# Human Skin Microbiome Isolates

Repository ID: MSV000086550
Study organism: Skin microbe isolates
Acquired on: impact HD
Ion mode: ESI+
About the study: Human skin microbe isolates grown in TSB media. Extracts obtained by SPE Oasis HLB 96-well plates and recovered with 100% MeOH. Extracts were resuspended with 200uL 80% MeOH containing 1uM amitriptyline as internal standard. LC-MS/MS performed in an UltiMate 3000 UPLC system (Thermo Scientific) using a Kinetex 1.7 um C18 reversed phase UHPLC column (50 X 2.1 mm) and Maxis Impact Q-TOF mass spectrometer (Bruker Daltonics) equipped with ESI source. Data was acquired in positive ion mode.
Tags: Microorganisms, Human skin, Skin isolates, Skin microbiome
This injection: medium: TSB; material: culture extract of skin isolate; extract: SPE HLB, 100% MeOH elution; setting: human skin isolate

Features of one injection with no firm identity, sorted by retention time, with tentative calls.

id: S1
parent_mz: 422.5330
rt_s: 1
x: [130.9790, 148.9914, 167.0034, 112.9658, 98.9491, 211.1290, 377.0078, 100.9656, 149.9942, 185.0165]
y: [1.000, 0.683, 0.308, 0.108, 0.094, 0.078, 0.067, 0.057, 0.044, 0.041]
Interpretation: Reads as inorganic or metal-containing ion.

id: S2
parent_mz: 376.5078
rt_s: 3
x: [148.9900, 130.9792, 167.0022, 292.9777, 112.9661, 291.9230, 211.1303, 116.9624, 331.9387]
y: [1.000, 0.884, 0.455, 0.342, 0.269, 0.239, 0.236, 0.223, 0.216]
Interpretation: Reads as inorganic or metal-containing ion. A better scan would help confirm this.

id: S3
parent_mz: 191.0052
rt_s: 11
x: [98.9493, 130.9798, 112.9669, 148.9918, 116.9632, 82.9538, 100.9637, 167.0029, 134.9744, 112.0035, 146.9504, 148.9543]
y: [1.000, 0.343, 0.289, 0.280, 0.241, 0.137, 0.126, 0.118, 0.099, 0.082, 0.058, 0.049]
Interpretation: Reads as inorganic or metal-containing ion.

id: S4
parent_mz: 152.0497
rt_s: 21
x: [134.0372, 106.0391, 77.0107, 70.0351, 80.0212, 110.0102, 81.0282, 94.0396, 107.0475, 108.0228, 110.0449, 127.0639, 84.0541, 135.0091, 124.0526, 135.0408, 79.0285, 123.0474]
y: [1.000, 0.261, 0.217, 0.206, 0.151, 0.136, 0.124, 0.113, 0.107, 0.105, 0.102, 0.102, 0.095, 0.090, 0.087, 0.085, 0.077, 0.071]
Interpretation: Not annotated.

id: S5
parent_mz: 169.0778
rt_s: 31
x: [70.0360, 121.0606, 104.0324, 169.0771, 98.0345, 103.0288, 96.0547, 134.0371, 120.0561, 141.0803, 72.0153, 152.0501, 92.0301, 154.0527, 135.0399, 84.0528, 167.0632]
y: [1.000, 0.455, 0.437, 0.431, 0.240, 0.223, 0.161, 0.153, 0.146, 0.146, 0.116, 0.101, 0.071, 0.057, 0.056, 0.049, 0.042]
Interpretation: Neutral losses: NH3 to 152.0501.

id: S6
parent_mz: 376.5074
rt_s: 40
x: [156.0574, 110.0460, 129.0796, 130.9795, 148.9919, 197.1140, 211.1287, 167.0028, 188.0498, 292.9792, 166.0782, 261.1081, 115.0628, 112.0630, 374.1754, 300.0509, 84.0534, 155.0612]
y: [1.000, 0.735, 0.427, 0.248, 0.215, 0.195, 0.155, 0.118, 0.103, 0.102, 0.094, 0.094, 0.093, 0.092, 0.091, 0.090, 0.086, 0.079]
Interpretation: Reads as inorganic or metal-containing ion. A better scan would help confirm this.

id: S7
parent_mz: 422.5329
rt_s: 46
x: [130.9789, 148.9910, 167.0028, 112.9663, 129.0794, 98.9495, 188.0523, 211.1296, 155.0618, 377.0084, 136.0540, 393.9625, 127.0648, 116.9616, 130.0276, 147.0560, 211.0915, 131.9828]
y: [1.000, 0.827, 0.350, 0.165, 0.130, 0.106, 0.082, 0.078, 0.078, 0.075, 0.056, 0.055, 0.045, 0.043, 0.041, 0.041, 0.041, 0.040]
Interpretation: Reads as inorganic or metal-containing ion.

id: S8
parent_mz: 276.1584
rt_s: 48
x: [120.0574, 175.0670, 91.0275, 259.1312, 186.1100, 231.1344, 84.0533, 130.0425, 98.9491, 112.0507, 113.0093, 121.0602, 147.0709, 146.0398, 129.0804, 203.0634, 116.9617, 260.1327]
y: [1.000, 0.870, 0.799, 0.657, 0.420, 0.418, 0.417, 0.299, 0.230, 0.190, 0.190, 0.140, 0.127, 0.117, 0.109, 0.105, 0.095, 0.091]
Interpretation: Neutral losses: NH3 to 259.1312. By mass alone: 112.0507 C4H6N3O+.

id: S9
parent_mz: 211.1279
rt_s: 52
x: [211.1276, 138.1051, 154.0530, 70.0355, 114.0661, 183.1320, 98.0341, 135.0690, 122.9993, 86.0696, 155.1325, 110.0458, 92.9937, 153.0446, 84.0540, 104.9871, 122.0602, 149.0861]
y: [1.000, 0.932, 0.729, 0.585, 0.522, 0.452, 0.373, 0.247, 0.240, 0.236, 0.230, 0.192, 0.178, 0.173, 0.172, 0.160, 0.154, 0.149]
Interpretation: Neutral losses: CO to 183.1320. By mass alone: 114.0661 C4H8N3O+.

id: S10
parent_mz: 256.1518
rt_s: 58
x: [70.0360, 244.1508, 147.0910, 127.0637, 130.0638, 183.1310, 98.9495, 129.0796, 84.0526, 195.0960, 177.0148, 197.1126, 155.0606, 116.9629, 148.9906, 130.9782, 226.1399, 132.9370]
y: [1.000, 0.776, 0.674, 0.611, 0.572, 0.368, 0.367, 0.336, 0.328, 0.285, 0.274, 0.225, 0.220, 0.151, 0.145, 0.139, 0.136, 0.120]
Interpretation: Neutral losses: CH2O to 226.1399.

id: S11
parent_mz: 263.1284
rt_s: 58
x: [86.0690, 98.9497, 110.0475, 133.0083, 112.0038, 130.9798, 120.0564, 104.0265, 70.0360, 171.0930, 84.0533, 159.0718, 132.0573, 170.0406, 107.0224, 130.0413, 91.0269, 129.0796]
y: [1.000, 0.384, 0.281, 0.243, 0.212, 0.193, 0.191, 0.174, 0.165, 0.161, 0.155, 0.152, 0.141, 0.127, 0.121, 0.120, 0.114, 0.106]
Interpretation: Unknown.

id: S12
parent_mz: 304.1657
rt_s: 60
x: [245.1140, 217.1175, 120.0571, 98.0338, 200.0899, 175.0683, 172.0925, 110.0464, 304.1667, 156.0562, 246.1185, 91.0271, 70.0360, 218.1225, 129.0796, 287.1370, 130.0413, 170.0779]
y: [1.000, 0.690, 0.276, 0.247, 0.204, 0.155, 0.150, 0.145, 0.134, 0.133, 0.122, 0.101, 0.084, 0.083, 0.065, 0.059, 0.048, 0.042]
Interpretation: Probably not a sample metabolite as such: magnesium adduct ion, MgC14H29O3Cl+.

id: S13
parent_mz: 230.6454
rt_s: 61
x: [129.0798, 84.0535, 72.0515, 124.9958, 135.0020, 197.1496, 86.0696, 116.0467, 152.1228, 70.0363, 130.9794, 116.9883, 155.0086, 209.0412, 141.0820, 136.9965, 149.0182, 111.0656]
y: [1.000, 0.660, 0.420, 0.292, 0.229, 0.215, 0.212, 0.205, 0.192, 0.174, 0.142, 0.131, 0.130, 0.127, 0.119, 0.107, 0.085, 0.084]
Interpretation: Unknown.

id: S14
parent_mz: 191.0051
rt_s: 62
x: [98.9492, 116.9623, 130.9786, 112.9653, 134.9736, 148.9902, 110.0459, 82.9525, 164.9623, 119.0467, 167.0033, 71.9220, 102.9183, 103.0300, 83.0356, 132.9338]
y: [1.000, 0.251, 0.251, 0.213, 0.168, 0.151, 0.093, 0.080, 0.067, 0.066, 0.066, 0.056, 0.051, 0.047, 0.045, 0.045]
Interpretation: Reads as inorganic or metal-containing ion.

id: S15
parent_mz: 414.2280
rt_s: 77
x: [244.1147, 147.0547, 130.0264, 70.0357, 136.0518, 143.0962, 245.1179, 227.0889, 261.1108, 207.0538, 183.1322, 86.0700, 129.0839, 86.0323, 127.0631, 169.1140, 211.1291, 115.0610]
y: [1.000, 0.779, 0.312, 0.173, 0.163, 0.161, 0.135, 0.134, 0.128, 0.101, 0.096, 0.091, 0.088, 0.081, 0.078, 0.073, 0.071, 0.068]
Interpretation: Probably not a sample metabolite as such: magnesium adduct ion, MgC18H36N3O4S+.

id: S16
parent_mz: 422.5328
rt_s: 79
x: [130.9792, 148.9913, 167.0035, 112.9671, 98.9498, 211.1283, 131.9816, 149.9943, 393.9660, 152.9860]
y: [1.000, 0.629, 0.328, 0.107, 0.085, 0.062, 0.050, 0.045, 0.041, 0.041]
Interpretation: Reads as inorganic or metal-containing ion.

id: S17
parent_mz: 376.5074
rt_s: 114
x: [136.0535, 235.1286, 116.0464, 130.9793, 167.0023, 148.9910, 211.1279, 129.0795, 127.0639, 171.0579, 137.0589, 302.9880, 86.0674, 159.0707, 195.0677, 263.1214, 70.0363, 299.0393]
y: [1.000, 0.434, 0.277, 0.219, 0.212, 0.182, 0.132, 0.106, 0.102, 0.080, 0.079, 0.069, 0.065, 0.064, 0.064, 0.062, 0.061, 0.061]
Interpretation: Reads as inorganic or metal-containing ion. A better scan would help confirm this.

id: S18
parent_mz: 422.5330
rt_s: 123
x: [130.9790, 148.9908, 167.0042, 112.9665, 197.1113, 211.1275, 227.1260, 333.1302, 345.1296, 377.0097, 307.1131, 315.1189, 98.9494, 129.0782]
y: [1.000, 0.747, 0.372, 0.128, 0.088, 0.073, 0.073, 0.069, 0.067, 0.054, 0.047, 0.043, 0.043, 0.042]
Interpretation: Reads as inorganic or metal-containing ion.

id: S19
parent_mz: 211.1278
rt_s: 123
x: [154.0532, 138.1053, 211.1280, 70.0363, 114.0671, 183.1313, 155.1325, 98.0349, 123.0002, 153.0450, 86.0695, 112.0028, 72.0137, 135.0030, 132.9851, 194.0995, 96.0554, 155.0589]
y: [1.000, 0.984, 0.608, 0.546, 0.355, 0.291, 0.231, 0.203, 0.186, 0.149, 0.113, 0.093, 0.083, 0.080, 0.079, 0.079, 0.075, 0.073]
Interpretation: Unassigned.

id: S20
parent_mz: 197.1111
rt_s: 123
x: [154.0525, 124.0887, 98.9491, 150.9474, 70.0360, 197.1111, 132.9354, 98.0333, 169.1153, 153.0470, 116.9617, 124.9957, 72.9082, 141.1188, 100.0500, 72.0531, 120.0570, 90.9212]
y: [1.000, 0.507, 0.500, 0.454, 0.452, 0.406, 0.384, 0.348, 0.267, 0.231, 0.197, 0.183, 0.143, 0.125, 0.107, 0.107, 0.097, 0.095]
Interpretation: Neutral losses: CO to 169.1153. By mass alone: 100.0500 C3H6N3O+.

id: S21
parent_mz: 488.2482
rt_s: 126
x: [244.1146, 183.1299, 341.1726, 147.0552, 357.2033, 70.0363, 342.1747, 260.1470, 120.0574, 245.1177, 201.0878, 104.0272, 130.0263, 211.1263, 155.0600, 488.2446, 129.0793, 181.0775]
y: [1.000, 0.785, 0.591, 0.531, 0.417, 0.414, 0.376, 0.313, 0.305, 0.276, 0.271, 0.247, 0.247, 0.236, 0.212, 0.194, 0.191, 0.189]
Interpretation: No confident match or formula.

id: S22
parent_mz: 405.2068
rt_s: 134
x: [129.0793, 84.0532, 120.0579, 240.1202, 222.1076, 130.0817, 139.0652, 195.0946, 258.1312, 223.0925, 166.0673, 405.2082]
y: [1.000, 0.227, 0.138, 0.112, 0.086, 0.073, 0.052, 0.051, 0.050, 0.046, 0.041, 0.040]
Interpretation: Probably not a sample metabolite as such: magnesium adduct ion, MgC14H34N2O8Na+.

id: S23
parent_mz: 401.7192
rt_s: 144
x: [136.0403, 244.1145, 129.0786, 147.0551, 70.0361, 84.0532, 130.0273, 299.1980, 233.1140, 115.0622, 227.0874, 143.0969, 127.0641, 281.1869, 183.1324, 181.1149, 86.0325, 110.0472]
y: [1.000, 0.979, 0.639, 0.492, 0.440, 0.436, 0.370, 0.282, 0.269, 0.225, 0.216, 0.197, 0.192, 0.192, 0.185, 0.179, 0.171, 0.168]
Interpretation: No annotation.

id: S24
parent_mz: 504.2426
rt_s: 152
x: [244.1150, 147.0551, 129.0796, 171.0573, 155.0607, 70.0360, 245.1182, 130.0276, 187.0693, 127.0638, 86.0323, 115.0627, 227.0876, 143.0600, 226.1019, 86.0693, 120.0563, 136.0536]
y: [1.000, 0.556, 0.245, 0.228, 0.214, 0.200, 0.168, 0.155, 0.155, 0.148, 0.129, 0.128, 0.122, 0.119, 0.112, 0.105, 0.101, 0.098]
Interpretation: By mass alone: 155.0607 C10H7N2+, 143.0600 C9H7N2+.

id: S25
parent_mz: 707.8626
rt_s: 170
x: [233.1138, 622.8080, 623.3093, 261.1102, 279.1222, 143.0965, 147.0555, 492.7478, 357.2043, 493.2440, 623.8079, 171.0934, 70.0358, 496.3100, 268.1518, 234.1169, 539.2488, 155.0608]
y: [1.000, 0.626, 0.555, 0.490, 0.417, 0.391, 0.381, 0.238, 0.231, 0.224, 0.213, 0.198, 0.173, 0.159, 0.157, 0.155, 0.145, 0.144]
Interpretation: By mass alone: 155.0608 C10H7N2+.
